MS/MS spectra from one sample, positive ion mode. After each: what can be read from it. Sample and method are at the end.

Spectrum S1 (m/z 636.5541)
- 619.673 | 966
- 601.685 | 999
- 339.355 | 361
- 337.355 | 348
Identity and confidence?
Likely inorganic or metal-containing ion. Retention 59.4 min.

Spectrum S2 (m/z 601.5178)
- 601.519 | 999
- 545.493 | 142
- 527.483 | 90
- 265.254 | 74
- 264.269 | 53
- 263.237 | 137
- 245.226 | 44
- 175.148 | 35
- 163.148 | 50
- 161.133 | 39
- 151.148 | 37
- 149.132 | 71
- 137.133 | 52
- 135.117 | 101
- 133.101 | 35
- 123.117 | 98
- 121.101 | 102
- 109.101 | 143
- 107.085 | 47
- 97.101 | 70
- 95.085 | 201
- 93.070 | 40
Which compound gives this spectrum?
Ion formula probably C39H69O4+. Retention 59.5 min.
Assigned peaks: 601.519 = C39H69O4+ precursor | 545.493 = C36H65O3+ loss of C3H4O | 527.483 = C36H63O2+ loss of C3H6O2 | 265.254 = C18H33O+ | 263.237 = C18H31O+ | 245.226 = C18H29+ | 175.148 = C13H19+ | 163.148 = C12H19+ | 161.133 = C12H17+ | 151.148 = C11H19+ | 149.132 = C11H17+ | 137.133 = C10H17+ | 135.117 = C10H15+ | 133.101 = C10H13+ | 123.117 = C9H15+ | 121.101 = C9H13+ | 109.101 = C8H13+ | 107.085 = C8H11+ | 97.101 = C7H13+ | 95.085 = C7H11+ | 93.070 = C7H9+

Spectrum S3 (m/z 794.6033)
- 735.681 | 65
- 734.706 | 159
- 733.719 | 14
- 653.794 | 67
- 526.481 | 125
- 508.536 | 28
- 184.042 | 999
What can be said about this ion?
Probably PC O-38:5, C46H84NO7P, as [M+H]+. Retention 59.6 min.
Assigned peaks: 526.481 = C32H64NO4+

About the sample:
Organism: Papio anubis
Acquired on: LTQ Orbitrap Velos (Thermo Scientific)
Material: fetal cardiac tissue
Study: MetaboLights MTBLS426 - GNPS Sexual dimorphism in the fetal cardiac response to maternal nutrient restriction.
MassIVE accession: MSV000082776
